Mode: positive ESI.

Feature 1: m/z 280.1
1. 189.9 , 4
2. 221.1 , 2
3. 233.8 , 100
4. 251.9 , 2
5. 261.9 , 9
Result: Likely inorganic or metal-containing ion. Observed at 20.6 min. Collision energy 35.

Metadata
Listed for the study as a whole: food metagenome, blank sample
Mass spectrometer: LTQ-FT (Thermo Fisher Scientific)
Sample metadata: organism: food metagenome; food: Bread
Dataset: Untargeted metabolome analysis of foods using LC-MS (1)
